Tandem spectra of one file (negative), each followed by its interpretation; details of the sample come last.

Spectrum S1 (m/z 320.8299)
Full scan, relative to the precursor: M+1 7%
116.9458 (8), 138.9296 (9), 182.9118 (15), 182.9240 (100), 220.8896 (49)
Reads as inorganic or metal-containing ion. A better scan would help confirm this. It comes off at 322 s. Energy setting: 30.

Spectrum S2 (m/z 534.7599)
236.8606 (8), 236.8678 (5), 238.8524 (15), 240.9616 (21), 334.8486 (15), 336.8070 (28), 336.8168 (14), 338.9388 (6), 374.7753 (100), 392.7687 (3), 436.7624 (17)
Reads as inorganic or metal-containing ion. It comes off at 323 s. Energy setting: 30.

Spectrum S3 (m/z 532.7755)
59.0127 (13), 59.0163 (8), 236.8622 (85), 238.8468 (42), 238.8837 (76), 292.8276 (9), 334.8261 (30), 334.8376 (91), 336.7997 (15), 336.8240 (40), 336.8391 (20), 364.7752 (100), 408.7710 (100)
Reads as inorganic or metal-containing ion. A better scan would help confirm this. It comes off at 323 s. Energy setting: 30.

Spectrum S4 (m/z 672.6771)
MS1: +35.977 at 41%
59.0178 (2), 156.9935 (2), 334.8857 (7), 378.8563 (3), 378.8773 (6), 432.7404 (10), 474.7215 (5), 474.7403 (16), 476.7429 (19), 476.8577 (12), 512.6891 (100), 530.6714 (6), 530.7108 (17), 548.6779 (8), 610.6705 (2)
Reads as inorganic or metal-containing ion. A better scan would help confirm this. It comes off at 324 s. Energy setting: 30.

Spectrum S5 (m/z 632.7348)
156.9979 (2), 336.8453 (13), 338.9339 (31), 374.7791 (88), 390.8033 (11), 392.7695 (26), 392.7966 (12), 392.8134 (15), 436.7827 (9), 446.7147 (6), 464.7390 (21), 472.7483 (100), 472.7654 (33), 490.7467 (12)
Reads as inorganic or metal-containing ion. It comes off at 324 s. Energy setting: 30.

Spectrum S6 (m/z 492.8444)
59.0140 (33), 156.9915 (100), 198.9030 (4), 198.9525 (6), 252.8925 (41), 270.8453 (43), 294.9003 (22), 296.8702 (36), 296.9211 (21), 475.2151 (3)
Reads as inorganic or metal-containing ion. It comes off at 325 s. Energy setting: 30.

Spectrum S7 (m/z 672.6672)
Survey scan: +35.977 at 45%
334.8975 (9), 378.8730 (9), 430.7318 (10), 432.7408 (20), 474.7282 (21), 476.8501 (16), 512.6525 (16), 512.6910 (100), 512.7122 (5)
Reads as inorganic or metal-containing ion. It comes off at 325 s. Energy setting: 30.

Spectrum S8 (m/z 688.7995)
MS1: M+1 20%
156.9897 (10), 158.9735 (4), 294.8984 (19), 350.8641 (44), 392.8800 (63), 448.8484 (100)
Reads as inorganic or metal-containing ion. It comes off at 326 s. Energy setting: 30.

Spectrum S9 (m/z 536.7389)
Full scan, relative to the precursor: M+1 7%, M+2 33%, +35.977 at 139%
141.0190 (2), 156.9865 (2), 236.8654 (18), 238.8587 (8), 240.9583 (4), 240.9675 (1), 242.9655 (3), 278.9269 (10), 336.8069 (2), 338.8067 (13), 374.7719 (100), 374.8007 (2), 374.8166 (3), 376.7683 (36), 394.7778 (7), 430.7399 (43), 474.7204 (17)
Reads as inorganic or metal-containing ion. It comes off at 327 s. Energy setting: 30.

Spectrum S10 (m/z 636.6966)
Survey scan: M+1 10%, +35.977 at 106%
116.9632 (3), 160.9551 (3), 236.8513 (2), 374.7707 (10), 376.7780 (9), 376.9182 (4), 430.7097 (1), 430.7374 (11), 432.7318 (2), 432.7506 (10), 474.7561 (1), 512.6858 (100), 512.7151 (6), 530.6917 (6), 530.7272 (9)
Reads as inorganic or metal-containing ion. A better scan would help confirm this. It comes off at 328 s. Energy setting: 30.

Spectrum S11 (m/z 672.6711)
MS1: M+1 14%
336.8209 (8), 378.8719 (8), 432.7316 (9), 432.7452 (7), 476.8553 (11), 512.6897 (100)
Reads as inorganic or metal-containing ion. It comes off at 329 s. Energy setting: 30.

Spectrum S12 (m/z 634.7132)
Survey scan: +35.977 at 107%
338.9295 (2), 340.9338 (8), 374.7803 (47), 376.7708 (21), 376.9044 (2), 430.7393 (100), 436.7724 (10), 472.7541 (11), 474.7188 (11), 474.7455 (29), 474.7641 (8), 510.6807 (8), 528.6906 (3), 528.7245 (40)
Reads as inorganic or metal-containing ion. It comes off at 329 s. Energy setting: 30.

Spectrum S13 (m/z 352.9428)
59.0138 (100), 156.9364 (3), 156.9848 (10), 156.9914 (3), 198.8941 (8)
Reads as salt cluster ion (C6H12O10PK2-). The spectrum may be mixed. It comes off at 330 s. Energy setting: 30.

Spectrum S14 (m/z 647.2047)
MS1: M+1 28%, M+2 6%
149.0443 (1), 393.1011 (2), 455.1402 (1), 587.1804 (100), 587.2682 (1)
Ion formula probably C24H39O20-. This ion alone may not settle the call. It comes off at 330 s. Energy setting: 30.
Assigned peaks: 587.1804 = C22H35O18- (loss of C2H4O2)

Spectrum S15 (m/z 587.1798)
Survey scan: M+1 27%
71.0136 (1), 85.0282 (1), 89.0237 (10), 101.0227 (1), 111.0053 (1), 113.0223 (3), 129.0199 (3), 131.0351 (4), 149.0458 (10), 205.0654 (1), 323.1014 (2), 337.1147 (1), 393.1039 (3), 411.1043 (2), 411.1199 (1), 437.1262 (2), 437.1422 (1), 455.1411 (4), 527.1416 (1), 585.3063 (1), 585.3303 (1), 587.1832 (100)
Likely formula C22H36O18 ([M-H]-, ion C22H35O18-). It comes off at 331 s. Energy setting: 30.
Assigned peaks: 71.0136 = C3H3O2-; 85.0282 = C4H5O2-; 89.0237 = C3H5O3-; 129.0199 = C5H5O4-; 131.0351 = C5H7O4-; 149.0458 = C5H9O5-; 205.0654 = C15H9O-; 337.1147 = C13H21O10-; 393.1039 = C15H21O12- (loss of C7H14O6); 437.1262 = C17H25O13- (loss of C5H10O5); 437.1422 = C21H25O10- (loss of CH10O8); 455.1411 = C17H27O14- (loss of C5H8O4); 587.1832 = C22H35O18- precursor

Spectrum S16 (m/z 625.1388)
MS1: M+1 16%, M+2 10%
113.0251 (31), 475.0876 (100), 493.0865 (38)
Tentatively Linocinamarin, O=c1c(OC2OC(CO)C(O)C(O)C2O)c(-c2ccc(O)cc2)oc2c(OC3OC(CO)C(O)C(O)C3O)c(O)cc(O)c12 or a related isomer (C27H30O17, [M-H]-). A better scan would help confirm this. It comes off at 332 s. Energy setting: 30.
Candidates for C27H30O17 [M-H]-, with the chance of each: 6-Hydroxykaempferol 3,6-diglucoside, O=c1c(OC2OC(CO)C(O)C(O)C2O)c(-c2ccc(O)cc2)oc2cc(O)c(OC3OC(CO)C(O)C(O)C3O)c(O)c12 (0.12); Linocinamarin, O=c1c(OC2OC(CO)C(O)C(O)C2O)c(-c2ccc(O)cc2)oc2c(OC3OC(CO)C(O)C(O)C3O)c(O)cc(O)c12 (0.04); O=c1c(OC2OC(CO)C(O)C(O)C2O)c(-c2ccc(OC3OC(O)C(O)C(O)C3CO)c(O)c2)oc2cc(O)cc(O)c12 (0.03); O=c1cc(-c2ccc(O)cc2)oc2c(OC3OC(CO)C(O)C(O)C3O)c(O)c(OC3(CO)OCC(O)C(O)C3O)c(O)c12 (0.03); something else (0.78)
Assigned peaks: 113.0251 = C5H5O3-; 475.0876 = C22H19O12- (loss of C5H10O5); 493.0865 = C18H21O16- (loss of C9H8O)

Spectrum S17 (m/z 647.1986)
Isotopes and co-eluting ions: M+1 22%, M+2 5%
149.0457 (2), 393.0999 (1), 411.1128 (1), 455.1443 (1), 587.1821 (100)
Neutral losses: C2H4O2 to 587.1821. Tentative formulas, best first: C31H35O15- 0.41. It comes off at 334 s. Energy setting: 30.

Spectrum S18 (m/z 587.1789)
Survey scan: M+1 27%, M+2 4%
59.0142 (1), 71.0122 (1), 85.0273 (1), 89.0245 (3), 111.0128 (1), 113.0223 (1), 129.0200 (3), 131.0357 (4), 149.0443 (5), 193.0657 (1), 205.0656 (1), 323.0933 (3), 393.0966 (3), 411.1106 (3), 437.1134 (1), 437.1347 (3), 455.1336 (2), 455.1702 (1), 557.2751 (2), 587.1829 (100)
Likely formula C22H36O18 ([M-H]-, ion C22H35O18-). Likely class: Organooxygen compounds. It comes off at 335 s. Energy setting: 30.
Assigned peaks: 59.0142 = C2H3O2-; 89.0245 = C3H5O3-; 129.0200 = C5H5O4-; 131.0357 = C5H7O4-; 149.0443 = C5H9O5-; 193.0657 = C14H9O-; 205.0656 = C15H9O-; 411.1106 = C15H23O13- (loss of C7H12O5); 437.1134 = C13H25O16- (loss of C9H10O2); 587.1829 = C22H35O18- precursor

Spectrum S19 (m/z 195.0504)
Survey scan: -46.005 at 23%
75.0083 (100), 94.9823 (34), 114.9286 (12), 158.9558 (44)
Ion formula probably C6H11O7-. It comes off at 337 s. Energy setting: 30.
Assigned peaks: 75.0083 = C2H3O3- (loss of C4H8O4)

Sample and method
Acquired on: ABI Sciex 6600 TripleTOF
Method: HILIC, negative mode
Run type: pooled QC
Run details: sample source: holobiont; chromatography: HILIC; ACQUITY UPLC BEH Amide (100 x 2.1mm,1.7um); material: Holobiont
Data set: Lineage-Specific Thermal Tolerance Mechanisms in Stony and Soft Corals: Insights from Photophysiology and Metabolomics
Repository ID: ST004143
